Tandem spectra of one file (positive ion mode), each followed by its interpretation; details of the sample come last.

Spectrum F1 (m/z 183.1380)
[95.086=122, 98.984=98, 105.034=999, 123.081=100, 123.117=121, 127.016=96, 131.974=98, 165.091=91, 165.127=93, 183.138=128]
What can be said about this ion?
Likely formula C11H18O2 ([M+H]+, ion C11H19O2+). Retention time: 1265 s.

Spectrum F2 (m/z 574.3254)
[71.086=53 (C5H11+), 85.101=56 (C6H13+), 95.086=51 (C7H11+), 97.101=48 (C7H13+), 109.101=58 (C8H13+), 214.872=220, 239.237=276 (C16H31O+), 257.248=74 (C16H33O2+), 313.274=999 (C19H37O3+), 331.284=230 (C19H39O4+)]
Best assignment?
Tentatively the lipid SQMG 16:0 (C25H48O11S, [M+NH4]+). Retention time: 1266 s.

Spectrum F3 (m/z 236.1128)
[159.065=999 (C7H11O4+), 219.048=177]
Annotation?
[M+NH4]+ of C9H14O6, probably triacetin, CC(=O)OCC(COC(C)=O)OC(C)=O. This scan alone may not settle the call. Retention time: 1267 s.
Chance of each structure for C9H14O6 [M+NH4]+: triacetin, CC(=O)OCC(COC(C)=O)OC(C)=O (0.73) | 1,1-diacetyloxypropan-2-yl acetate, CC(=O)OC(C)C(OC(C)=O)OC(C)=O (0.07) | something else (0.20)

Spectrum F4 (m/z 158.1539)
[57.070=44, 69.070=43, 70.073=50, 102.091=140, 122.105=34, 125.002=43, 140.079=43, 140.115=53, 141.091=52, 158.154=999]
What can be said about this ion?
Likely formula C9H19NO ([M+H]+, ion C9H20NO+). Retention time: 1273 s.

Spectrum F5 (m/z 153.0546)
[93.070=244, 97.065=208 (C6H9O+), 107.086=269, 109.101=266, 111.044=999 (C6H7O2+), 111.080=149, 121.029=175 (C7H5O2+), 125.060=783 (C7H9O2+), 135.117=350, 153.055=677 (precursor)]
Best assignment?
Likely formula C8H8O3 ([M+H]+, ion C8H9O3+). Retention time: 1275 s.

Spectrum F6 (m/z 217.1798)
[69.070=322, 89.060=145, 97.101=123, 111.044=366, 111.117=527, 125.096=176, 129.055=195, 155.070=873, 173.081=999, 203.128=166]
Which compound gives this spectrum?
Likely formula C12H24O3 ([M+H]+, ion C12H25O3+). Retention time: 1276 s.

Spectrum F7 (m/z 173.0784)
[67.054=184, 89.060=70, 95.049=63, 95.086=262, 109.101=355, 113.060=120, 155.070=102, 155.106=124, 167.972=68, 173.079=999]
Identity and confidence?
Likely formula C6H14O4 ([M+Na]+, ion C6H14NaO4+). Retention time: 1276 s.

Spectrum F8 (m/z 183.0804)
[81.070=95, 95.086=188, 98.984=130, 105.034=999 (C7H5O+), 123.080=117, 123.117=154, 137.096=107, 165.091=101, 165.127=97, 183.080=505 (precursor)]
Best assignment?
Tentatively Benzophenone, O=C(c1ccccc1)c1ccccc1 or a related isomer (C13H10O, [M+H]+). Retention time: 1276 s.
Chance of each structure for C13H10O [M+H]+: Benzophenone, O=C(c1ccccc1)c1ccccc1 (0.36) | something else (0.64)

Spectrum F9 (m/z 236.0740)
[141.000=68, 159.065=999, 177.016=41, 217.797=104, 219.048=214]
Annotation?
Ion formula probably C12H14NO2S+. This ion alone may not settle the call. Some main peaks are unassigned, so the spectrum may be mixed. Retention time: 1277 s.

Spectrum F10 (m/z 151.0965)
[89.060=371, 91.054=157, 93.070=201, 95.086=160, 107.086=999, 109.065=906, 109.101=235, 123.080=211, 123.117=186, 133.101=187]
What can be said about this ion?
Likely formula C6H14O4 ([M+H]+, ion C6H15O4+). Some main peaks are unassigned, so the spectrum may be mixed. Retention time: 1278 s.

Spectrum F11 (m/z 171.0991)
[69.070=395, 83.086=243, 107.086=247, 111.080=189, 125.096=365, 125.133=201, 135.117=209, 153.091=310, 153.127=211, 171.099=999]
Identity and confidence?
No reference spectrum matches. Formula: undetermined. Retention time: 1278 s.

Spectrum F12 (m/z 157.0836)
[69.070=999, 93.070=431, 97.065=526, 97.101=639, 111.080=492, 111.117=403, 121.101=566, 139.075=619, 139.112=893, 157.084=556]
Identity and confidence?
Likely formula C6H14O3 ([M+Na]+, ion C6H14NaO3+). Retention time: 1281 s.

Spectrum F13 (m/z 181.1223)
[93.070=57 (C7H9+), 102.100=87, 107.085=126 (C8H11+), 121.101=185 (C9H13+), 123.081=380 (C8H11O+), 135.117=179 (C10H15+), 153.128=68 (C10H17O+), 163.112=133 (C11H15O+), 163.148=188, 181.122=999 (precursor)]
What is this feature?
Likely formula C11H16O2 ([M+H]+, ion C11H17O2+). Retention time: 1286 s.
Chance of each structure for C11H16O2 [M+H]+: Dihydroactinidiolide, CC1(C)CCCC2(C)OC(=O)C=C12 (0.20) | 3-(2,5-dimethylcyclohexa-1,5-dien-1-yl)propanoic acid, CC1=CC(CCC(=O)O)=C(C)CC1 (0.04) | 6-butyl-3,3a,6,6a-tetrahydrocyclopenta[b]furan-2-one, CCCCC1C=CC2CC(=O)OC12 (0.04) | something else (0.72)

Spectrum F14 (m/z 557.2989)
[57.070=186 (C4H9+), 71.086=133 (C5H11+), 81.070=82 (C6H9+), 85.101=103 (C6H13+), 95.086=167 (C7H11+), 109.101=147 (C8H13+), 217.204=133, 217.216=117 (C13H29O2+), 239.237=339 (C16H31O+), 313.273=999 (C19H37O3+)]
Identity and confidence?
Likely the lipid SQMG 16:0 (C25H48O11S, [M+H]+). Retention time: 1287 s.

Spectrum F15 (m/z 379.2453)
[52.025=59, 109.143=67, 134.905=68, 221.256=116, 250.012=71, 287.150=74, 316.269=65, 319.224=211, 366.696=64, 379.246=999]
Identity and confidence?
Ion formula probably C20H36NaO5+. This ion alone may not settle the call. Retention time: 1289 s.

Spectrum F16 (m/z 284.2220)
[76.103=46, 85.065=156 (C5H9O+), 91.860=55, 107.086=361 (C8H11+), 189.164=114 (C14H21+), 207.175=999 (C14H23O+), 219.143=52, 220.888=52, 235.170=279 (C15H23O2+), 253.180=99 (C15H25O3+)]
Which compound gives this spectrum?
Ion formula probably C16H30NO3+. This ion alone may not settle the call. Retention time: 1294 s.

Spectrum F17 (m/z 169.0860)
[81.070=172 (C6H9+), 93.070=179 (C7H9+), 95.086=161 (C7H11+), 107.086=999 (C8H11+), 109.065=262 (C7H9O+), 109.101=284, 123.080=115 (C8H11O+), 123.117=383, 133.101=201, 151.112=520]
Identity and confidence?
Likely formula C9H12O3 ([M+H]+, ion C9H13O3+). Retention time: 1294 s.

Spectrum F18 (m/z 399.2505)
[55.055=87 (C4H7+), 57.070=218 (C4H9+), 83.086=130 (C6H11+), 98.984=89 (H4O4P+), 101.096=341 (C6H13O+), 143.010=127 (C2H8O5P+), 199.073=999 (C6H16O5P+), 216.148=250, 299.163=464 (C12H28O6P+), 399.250=145 (precursor)]
Best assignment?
[M+H]+ of C18H39O7P, probably Tri(butoxyethyl)phosphate, CCCCOCCOP(=O)(OCCOCCCC)OCCOCCCC. Likely class: Organic phosphoric acids and derivatives. Retention time: 1296 s.
Chance of each structure for C18H39O7P [M+H]+: Tri(butoxyethyl)phosphate, CCCCOCCOP(=O)(OCCOCCCC)OCCOCCCC (0.87) | something else (0.13)

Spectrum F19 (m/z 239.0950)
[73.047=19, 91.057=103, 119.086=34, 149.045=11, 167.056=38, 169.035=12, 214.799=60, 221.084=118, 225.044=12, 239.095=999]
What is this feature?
Likely siloxane background ion. Retention time: 1296 s.

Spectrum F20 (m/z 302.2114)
[122.144=32, 138.918=30, 150.096=32, 204.138=433 (C13H18NO+), 220.965=29, 245.911=29, 278.857=28, 302.212=999 (precursor)]
Annotation?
Likely formula C19H27NO2 ([M+H]+, ion C19H28NO2+). Retention time: 1302 s.

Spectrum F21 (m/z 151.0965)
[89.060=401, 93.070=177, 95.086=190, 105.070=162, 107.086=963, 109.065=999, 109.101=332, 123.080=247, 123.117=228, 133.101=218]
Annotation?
Likely formula C6H14O4 ([M+H]+, ion C6H15O4+). Some main peaks are unassigned, so the spectrum may be mixed. Retention time: 1306 s.

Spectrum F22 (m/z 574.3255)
[57.070=55 (C4H9+), 71.086=74 (C5H11+), 81.070=47 (C6H9+), 83.086=42 (C6H11+), 85.101=76 (C6H13+), 95.086=87 (C7H11+), 239.237=290 (C16H31O+), 257.248=63 (C16H33O2+), 313.274=999 (C19H37O3+), 331.284=129 (C19H39O4+)]
Which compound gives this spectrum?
Tentatively the lipid SQMG 16:0 (C25H48O11S, [M+NH4]+). Retention time: 1308 s.

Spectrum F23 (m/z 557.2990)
[57.070=76 (C4H9+), 71.086=74 (C5H11+), 81.070=62 (C6H9+), 85.101=142 (C6H13+), 95.086=65 (C7H11+), 123.117=66 (C9H15+), 239.237=244 (C16H31O+), 313.274=999 (C19H37O3+), 331.283=75, 397.220=59]
What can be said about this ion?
Likely the lipid SQMG 16:0 (C25H48O11S, [M+H]+). Retention time: 1309 s.

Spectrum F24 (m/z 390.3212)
[83.086=96 (C6H11+), 85.101=75 (C6H13+), 97.101=96 (C7H13+), 111.117=68 (C8H15+), 113.096=120 (C7H13O+), 215.939=150, 245.226=76 (C18H29+), 263.237=71 (C18H31O+), 299.258=374 (C18H35O3+), 355.284=999 (C21H39O4+)]
What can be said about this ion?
Tentatively the lipid MG 18:1;O (C21H40O5, [M+NH4]+). Retention time: 1310 s.

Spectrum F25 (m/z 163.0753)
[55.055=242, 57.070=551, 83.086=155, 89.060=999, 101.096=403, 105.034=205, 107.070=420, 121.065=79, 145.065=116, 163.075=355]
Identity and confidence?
Ion formula C10H11O2+; adduct and structure open. Retention time: 1311 s.

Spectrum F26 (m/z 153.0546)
[93.070=258, 97.065=184 (C6H9O+), 107.086=279, 109.101=301, 111.044=999 (C6H7O2+), 111.081=156, 121.029=191 (C7H5O2+), 125.060=844 (C7H9O2+), 135.117=330, 153.055=641 (precursor)]
What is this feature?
Likely formula C8H8O3 ([M+H]+, ion C8H9O3+). Retention time: 1317 s.

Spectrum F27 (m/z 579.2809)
[216.002=214, 216.015=128, 248.068=58, 262.779=76, 353.266=999 (C19H38NaO4+), 437.700=74, 579.280=118 (precursor)]
What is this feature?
Tentatively the lipid SQMG 16:0 (C25H48O11S, [M+Na]+). This ion alone may not settle the call. Retention time: 1317 s.

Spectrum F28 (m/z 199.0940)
[55.055=119 (C4H7+), 69.070=754 (C5H9+), 83.086=161 (C6H11+), 97.101=112 (C7H13+), 111.080=85 (C7H11O+), 111.117=999, 135.117=100, 163.148=146, 181.122=109, 199.094=899 (precursor)]
What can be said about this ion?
Ion formula probably C8H16NaO4+. Retention time: 1318 s.

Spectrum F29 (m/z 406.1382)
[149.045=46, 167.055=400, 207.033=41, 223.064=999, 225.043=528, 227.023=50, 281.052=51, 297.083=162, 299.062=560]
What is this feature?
Likely siloxane background ion. Retention time: 1321 s.

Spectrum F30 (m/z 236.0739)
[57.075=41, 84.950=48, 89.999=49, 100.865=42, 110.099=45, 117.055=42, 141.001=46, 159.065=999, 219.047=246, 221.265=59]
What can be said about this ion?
Ion formula probably C12H14NO2S+. This ion alone may not settle the call. Some main peaks are unassigned, so the spectrum may be mixed. Retention time: 1325 s.

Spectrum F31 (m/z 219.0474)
[53.039=66 (C4H5+), 95.049=510 (C6H7O+), 101.060=118, 105.045=171, 141.001=813 (C6H5O2S+), 160.058=62, 171.014=622, 216.772=103, 216.784=96, 219.048=999 (precursor)]
Annotation?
[M+H]+ of C12H10O2S; best candidate, uncertain: Diphenylsulfone, O=S(=O)(c1ccccc1)c1ccccc1. This spectrum alone may not be enough to confirm it. Retention time: 1326 s.
Chance of each structure for C12H10O2S [M+H]+: Diphenylsulfone, O=S(=O)(c1ccccc1)c1ccccc1 (0.62) | something else (0.38)

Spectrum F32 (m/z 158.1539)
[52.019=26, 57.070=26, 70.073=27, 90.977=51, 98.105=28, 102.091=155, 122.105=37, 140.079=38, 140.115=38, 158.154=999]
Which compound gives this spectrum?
Likely formula C9H19NO ([M+H]+, ion C9H20NO+). Retention time: 1327 s.

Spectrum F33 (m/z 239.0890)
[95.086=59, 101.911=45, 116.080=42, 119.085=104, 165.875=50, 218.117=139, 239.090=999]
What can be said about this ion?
Ion formula C10H16NaO5+; adduct and structure open. This ion alone may not settle the call. Retention time: 1328 s.

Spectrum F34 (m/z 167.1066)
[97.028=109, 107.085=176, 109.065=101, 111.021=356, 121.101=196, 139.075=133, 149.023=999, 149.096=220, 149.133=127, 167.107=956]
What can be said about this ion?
Ion formula C10H15O2+; adduct and structure open. May be an in-source fragment. Retention time: 1329 s.

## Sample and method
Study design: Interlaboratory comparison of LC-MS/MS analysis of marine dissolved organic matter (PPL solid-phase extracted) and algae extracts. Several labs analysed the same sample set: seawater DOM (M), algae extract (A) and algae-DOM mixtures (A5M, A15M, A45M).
Run details: run type: blank; method: laboratory 24
Dataset: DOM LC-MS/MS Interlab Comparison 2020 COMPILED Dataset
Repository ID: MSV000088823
